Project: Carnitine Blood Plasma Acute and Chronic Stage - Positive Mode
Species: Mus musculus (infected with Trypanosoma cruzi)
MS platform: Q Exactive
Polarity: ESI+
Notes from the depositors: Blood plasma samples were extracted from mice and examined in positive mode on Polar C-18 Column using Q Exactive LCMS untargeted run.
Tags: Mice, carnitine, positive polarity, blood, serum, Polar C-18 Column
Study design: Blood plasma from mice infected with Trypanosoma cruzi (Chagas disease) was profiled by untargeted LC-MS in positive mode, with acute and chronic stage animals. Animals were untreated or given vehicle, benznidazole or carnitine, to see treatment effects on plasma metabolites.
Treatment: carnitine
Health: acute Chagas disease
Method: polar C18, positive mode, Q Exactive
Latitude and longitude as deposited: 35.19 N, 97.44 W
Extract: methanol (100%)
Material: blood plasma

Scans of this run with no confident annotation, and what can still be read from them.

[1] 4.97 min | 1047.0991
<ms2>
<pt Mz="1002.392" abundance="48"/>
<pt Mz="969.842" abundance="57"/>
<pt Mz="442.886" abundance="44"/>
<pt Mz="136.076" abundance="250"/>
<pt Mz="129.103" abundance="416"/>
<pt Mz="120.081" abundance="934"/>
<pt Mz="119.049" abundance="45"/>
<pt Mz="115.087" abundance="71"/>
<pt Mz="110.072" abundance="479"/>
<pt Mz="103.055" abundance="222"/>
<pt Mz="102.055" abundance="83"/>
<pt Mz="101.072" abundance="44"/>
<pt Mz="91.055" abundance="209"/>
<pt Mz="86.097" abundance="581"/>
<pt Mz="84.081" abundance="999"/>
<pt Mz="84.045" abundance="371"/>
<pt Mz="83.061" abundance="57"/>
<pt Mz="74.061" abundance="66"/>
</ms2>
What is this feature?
Small ions: 129.103 C6H13N2O+, 120.081 C8H10N+, 115.087 C5H11N2O+, 110.072 C5H8N3+, 103.055 C8H7+, 102.055 C4H8NO2+, 91.055 C7H7+, 86.097 C5H12N+, 84.081 C5H10N+, 84.045 C4H6NO+, 83.061 C4H7N2+, 74.061 C3H8NO+. Possible markers: 120.081 (phenylalanine immonium), 110.072 (histidine immonium), 91.055 (benzyl or tropylium).

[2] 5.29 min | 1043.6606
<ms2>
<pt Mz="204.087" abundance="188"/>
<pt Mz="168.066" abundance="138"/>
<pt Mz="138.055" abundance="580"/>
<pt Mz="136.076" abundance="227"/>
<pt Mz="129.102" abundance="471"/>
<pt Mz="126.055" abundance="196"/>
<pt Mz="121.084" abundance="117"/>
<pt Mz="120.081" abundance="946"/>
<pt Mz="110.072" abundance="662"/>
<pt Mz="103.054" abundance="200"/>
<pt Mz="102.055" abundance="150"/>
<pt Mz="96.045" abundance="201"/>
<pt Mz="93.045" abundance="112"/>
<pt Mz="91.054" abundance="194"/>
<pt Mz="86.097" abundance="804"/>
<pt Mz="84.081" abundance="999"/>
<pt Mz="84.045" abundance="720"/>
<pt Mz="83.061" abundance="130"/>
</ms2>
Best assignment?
Small ions: 129.102 C6H13N2O+, 126.055 C6H8NO2+, 120.081 C8H10N+, 110.072 C5H8N3+, 103.054 C8H7+, 102.055 C4H8NO2+, 96.045 C5H6NO+, 93.045 C5H5N2+, 91.054 C7H7+, 86.097 C5H12N+, 84.081 C5H10N+, 84.045 C4H6NO+, 83.061 C4H7N2+. Possible markers: 120.081 (phenylalanine immonium), 110.072 (histidine immonium), 91.054 (benzyl or tropylium).

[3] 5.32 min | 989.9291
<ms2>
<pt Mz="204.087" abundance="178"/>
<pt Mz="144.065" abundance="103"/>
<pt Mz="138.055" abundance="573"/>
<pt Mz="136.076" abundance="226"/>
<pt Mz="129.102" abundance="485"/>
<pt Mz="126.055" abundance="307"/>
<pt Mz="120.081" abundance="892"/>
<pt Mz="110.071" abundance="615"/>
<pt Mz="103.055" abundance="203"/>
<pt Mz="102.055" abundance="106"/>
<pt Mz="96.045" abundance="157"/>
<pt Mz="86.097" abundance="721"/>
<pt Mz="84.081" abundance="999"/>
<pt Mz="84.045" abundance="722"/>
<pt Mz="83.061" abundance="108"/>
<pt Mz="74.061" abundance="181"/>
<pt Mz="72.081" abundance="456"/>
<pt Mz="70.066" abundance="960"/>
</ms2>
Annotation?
Small ions: 144.065 C6H10NO3+, 136.076 C8H10NO+, 129.102 C6H13N2O+, 126.055 C6H8NO2+, 120.081 C8H10N+, 110.071 C5H8N3+, 103.055 C8H7+, 102.055 C4H8NO2+, 96.045 C5H6NO+, 86.097 C5H12N+, 84.081 C5H10N+, 84.045 C4H6NO+, 83.061 C4H7N2+, 74.061 C3H8NO+, 72.081 C4H10N+, 70.066 C4H8N+. Possible markers: 136.076 (tyrosine immonium), 120.081 (phenylalanine immonium), 110.071 (histidine immonium).

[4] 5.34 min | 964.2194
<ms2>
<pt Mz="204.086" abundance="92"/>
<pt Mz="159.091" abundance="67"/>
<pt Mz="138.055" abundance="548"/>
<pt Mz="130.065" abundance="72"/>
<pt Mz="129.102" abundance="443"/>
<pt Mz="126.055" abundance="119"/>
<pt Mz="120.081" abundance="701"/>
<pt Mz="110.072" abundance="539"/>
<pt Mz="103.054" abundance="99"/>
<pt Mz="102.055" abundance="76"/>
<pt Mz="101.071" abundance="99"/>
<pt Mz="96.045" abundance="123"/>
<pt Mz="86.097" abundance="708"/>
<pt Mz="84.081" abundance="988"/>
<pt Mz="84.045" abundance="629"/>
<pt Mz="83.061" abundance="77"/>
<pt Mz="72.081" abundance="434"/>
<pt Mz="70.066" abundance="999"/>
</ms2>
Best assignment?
Small ions: 159.091 C10H11N2+, 130.065 C9H8N+, 129.102 C6H13N2O+, 120.081 C8H10N+, 110.072 C5H8N3+, 103.054 C8H7+, 102.055 C4H8NO2+, 101.071 C4H9N2O+, 96.045 C5H6NO+, 86.097 C5H12N+, 84.081 C5H10N+, 84.045 C4H6NO+, 83.061 C4H7N2+, 72.081 C4H10N+, 70.066 C4H8N+. Possible markers: 120.081 (phenylalanine immonium), 110.072 (histidine immonium), 86.097 (leucine or isoleucine immonium).

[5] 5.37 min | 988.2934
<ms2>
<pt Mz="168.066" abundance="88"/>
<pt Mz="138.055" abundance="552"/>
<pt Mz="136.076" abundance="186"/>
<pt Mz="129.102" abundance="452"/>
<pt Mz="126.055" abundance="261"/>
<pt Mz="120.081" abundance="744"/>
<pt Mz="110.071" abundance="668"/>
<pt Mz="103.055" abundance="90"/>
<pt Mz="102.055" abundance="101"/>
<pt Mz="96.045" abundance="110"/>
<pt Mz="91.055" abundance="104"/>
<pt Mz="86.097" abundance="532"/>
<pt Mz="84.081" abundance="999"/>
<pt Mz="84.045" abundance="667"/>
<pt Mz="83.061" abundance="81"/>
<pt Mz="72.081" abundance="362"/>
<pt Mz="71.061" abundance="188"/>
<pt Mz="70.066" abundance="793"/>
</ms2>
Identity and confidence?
Small ions: 138.055 C7H8NO2+, 136.076 C8H10NO+, 120.081 C8H10N+, 110.071 C5H8N3+, 103.055 C8H7+, 102.055 C4H8NO2+, 96.045 C5H6NO+, 91.055 C7H7+, 86.097 C5H12N+, 84.081 C5H10N+, 84.045 C4H6NO+, 83.061 C4H7N2+, 72.081 C4H10N+, 71.061 C3H7N2+, 70.066 C4H8N+. Possible markers: 136.076 (tyrosine immonium), 120.081 (phenylalanine immonium), 110.071 (histidine immonium).

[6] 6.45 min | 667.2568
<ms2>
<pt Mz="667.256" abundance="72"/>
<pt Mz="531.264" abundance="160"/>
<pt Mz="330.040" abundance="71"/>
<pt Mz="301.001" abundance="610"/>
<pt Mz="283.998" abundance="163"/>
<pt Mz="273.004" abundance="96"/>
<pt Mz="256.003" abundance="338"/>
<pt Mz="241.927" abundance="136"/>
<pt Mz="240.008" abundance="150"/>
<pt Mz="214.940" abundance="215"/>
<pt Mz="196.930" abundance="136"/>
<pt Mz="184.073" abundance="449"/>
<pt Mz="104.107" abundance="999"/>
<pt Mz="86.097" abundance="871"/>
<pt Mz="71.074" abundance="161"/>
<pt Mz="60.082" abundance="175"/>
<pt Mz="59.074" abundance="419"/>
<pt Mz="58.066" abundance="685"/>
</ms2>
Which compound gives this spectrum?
Small ions: 104.107 C5H14NO+, 86.097 C5H12N+, 60.082 C3H10N+, 58.066 C3H8N+. Possible markers: 104.107 (choline).

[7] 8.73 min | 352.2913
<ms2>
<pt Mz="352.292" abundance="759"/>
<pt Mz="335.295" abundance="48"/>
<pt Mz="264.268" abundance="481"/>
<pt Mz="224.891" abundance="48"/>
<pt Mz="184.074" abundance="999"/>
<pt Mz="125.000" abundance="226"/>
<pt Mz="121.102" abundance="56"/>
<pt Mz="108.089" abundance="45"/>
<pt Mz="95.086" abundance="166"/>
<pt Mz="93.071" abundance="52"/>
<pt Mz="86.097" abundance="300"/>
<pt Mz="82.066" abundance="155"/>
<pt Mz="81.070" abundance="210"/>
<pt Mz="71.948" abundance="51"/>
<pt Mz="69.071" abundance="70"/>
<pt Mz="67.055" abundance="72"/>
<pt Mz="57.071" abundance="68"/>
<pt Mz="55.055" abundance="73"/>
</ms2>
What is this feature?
Small ions: 121.102 C9H13+, 95.086 C7H11+, 93.071 C7H9+, 86.097 C5H12N+, 82.066 C5H8N+, 81.070 C6H9+, 69.071 C5H9+, 67.055 C5H7+, 57.071 C4H9+.

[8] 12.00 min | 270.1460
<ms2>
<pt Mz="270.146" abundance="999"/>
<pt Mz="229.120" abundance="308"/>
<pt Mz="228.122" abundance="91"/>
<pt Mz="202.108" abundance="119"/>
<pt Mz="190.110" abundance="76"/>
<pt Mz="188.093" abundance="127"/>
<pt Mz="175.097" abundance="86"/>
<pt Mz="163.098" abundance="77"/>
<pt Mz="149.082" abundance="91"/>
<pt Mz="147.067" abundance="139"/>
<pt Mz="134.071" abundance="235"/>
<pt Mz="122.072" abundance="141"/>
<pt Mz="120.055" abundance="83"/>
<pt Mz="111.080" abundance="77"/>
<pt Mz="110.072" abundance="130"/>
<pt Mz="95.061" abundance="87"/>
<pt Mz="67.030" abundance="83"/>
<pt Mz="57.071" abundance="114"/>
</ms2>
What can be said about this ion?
Small ions: 134.071 C7H8N3+, 122.072 C6H8N3+, 120.055 C6H6N3+, 110.072 C5H8N3+, 95.061 C5H7N2+, 67.030 C3H3N2+, 57.071 C4H9+. Possible markers: 110.072 (histidine immonium).
